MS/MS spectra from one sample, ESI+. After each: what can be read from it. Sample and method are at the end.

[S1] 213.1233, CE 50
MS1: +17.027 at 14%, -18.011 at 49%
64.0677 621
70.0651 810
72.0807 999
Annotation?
Best ion formula, uncertain: C10H17N2O3+. Estimated probability 0.71. RT 16.4 min.
Assigned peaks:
- 72.0807 = C4H10N+
- 70.0651 = C4H8N+

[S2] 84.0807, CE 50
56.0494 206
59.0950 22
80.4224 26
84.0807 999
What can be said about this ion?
Likely formula C5H9N ([M+H]+, ion C5H10N+). This scan alone may not settle the call. Estimated probability 0.78. RT 16.4 min.
Assigned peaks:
- 84.0807 = precursor
- 56.0494 = C3H6N+ (C2H4 lost)
Ranked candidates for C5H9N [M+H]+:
- Pentanenitrile, CCCCC#N, p=0.31
- 2-Methylbutyronitrile, CCC(C)C#N, p=0.05
- other, p=0.64

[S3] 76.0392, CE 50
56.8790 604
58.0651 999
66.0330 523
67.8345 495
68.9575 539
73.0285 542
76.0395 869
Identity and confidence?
Best ion formula, uncertain: C2H6NO2+. Much of the strong signal is not assigned to this ion. RT 16.4 min.

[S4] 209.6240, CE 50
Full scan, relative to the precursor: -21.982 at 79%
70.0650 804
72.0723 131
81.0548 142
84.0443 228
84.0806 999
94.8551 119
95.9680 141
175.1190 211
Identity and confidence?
No confident match or formula. RT 16.4 min.

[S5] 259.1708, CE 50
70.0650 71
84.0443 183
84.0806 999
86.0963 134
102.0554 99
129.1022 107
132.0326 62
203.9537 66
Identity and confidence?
No annotation. RT 16.4 min.

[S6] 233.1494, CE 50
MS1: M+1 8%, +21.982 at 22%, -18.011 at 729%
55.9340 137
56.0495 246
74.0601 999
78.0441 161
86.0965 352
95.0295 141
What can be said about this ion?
Likely formula C10H20N2O4 ([M+H]+, ion C10H21N2O4+). Likely class: Carboxylic acids and derivatives. Estimated probability 0.94. RT 16.4 min.
Assigned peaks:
- 86.0965 = C5H12N+
- 74.0601 = C3H8NO+
- 56.0495 = C3H6N+
Ranked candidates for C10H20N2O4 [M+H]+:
- Threonylleucine, CC(C)CC(NC(=O)C(N)C(C)O)C(=O)O, p=0.30
- Thr-Ile, CCC(C)C(NC(=O)C(N)C(C)O)C(=O)O, p=0.10
- other, p=0.60

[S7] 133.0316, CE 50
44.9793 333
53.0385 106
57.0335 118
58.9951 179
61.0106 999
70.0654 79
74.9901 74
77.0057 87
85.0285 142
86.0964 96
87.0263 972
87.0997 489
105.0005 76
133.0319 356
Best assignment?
Likely formula C5H8O2S ([M+H]+, ion C5H9O2S+). Estimated probability 0.72. The spectrum may be mixed. RT 16.4 min.
Assigned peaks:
- 133.0319 = precursor
- 105.0005 = C3H5O2S+ (C2H4 lost)
- 87.0263 = C4H7S+ (CH2O2 lost)
- 85.0285 = C4H5O2+ (CH4S lost)
- 77.0057 = C2H5OS+ (C3H4O lost)
- 74.9901 = C2H3OS+ (C3H6O lost)
- 61.0106 = C2H5S+ (C3H4O2 lost)
- 58.9951 = C2H3S+ (C3H6O2 lost)
- 57.0335 = C3H5O+ (C2H4OS lost)
- 53.0385 = C4H5+ (CH4O2S lost)
- 44.9793 = CHS+ (C4H8O2 lost)
Ranked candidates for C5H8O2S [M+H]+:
- 3-methylsulfanyloxolan-2-one, CSC1CCOC1=O, p=0.19
- other, p=0.81

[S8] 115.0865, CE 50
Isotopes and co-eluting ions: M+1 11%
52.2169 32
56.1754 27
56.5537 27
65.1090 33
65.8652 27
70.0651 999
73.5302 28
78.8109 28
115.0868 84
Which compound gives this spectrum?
Composition C5H11N2O+; not identified further. Likely class: Carboxylic acids and derivatives. This scan alone may not settle the call. Estimated probability 0.98. RT 16.4 min.
Assigned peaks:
- 115.0868 = precursor
- 70.0651 = C4H8N+ (CH3NO lost)
Ranked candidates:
- Ornithine, NCCCC(N)C(=O)O as [M+H-H2O]+, p=0.30
- prolinamide, NC(=O)C1CCCN1 as [M+H]+, p=0.07
- 3-aminopiperidin-2-one, NC1CCCNC1=O as [M+H]+, p=0.04
- other, p=0.59

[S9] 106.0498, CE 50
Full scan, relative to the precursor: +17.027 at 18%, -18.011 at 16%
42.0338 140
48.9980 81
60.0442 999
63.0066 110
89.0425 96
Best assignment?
[M+H]+ of C3H7NO3; best candidate, uncertain: SERINE, NC(CO)C(=O)O. Likely class: Carboxylic acids and derivatives. Estimated probability 0.51. RT 16.4 min.
Assigned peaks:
- 60.0442 = C2H6NO+ (CH2O2 lost)
- 42.0338 = C2H4N+ (CH2O2 + H2O lost)
Ranked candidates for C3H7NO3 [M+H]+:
- SERINE, NC(CO)C(=O)O, p=0.51
- other, p=0.49

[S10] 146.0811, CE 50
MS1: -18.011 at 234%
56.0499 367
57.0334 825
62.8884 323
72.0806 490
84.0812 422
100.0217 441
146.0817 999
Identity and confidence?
Likely formula C6H11NO3 ([M+H]+, ion C6H12NO3+). Estimated probability 0.71. RT 16.4 min.
Assigned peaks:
- 146.0817 = precursor
- 84.0812 = C5H10N+ (CH2O3 lost)
- 72.0806 = C4H10N+ (C2H2O3 lost)
- 57.0334 = C3H5O+ (C3H7NO2 lost)
- 56.0499 = C3H6N+ (C3H6O3 lost)

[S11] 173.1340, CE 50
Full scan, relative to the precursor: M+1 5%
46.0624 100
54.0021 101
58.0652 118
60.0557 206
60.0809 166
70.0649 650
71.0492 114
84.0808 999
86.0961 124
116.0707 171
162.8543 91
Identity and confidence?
Unknown. RT 16.4 min.

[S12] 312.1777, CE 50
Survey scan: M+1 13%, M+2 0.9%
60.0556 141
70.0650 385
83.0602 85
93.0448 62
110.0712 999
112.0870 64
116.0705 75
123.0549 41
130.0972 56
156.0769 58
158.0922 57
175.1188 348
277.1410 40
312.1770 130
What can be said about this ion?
[M+H]+ of C12H21N7O3; a weak lead is arginylhistidine, N=C(N)NCCCC(N)C(=O)NC(Cc1cnc[nH]1)C(=O)O or something close to it. Likely class: Carboxylic acids and derivatives. Estimated probability 0.51. RT 16.4 min.
Assigned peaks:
- 312.1770 = precursor
- 277.1410 = C12H17N6O2+ (H2O + NH3 lost)
- 175.1188 = C6H15N4O2+
- 158.0922 = C6H12N3O2+
- 156.0769 = C6H10N3O2+
- 130.0972 = C5H12N3O+
- 123.0549 = C6H7N2O+
- 116.0705 = C5H10NO2+
- 112.0870 = C5H10N3+
- 110.0712 = C5H8N3+
- 93.0448 = C5H5N2+
- 83.0602 = C4H7N2+
- 70.0650 = C4H8N+
Ranked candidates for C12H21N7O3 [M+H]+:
- arginylhistidine, N=C(N)NCCCC(N)C(=O)NC(Cc1cnc[nH]1)C(=O)O, p=0.32
- histidylarginine, NC(N)=NCCCC(NC(=O)C(N)Cc1cnc[nH]1)C(=O)O, p=0.05
- other, p=0.63

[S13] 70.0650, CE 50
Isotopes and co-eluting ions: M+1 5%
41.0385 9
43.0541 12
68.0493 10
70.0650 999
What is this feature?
Composition C4H8N+; not identified further. Estimated probability 0.99. RT 16.4 min.
Assigned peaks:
- 70.0650 = precursor
- 43.0541 = C3H7+ (HCN lost)
- 41.0385 = C3H5+ (CH3N lost)

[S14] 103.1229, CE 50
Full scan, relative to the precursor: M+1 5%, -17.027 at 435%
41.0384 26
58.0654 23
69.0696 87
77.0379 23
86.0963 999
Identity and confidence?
[M+H]+ of C5H14N2, probably Cadaverine, NCCCCCN. Likely class: Organonitrogen compounds. Estimated probability 0.86. RT 16.4 min.
Assigned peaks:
- 86.0963 = C5H12N+ (NH3 lost)
Ranked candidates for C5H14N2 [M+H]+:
- Cadaverine, NCCCCCN, p=0.86
- other, p=0.14

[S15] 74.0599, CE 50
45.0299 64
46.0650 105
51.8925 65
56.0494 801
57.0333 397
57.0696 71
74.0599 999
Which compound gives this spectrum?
Composition C3H8NO+; not identified further. May be an in-source fragment. Estimated probability 1.00. RT 16.4 min.
Assigned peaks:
- 74.0599 = precursor
- 57.0333 = C3H5O+ (NH3 lost)
- 56.0494 = C3H6N+ (H2O lost)
- 46.0650 = C2H8N+ (CO lost)

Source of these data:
Sample origin: Escherichia coli
Mass spectrometer: Thermo Orbitrap Exploris 240
Sample: material: culture supernatant; strain: clinical isolate; dose: 4x MIC; time: 4 h
Title: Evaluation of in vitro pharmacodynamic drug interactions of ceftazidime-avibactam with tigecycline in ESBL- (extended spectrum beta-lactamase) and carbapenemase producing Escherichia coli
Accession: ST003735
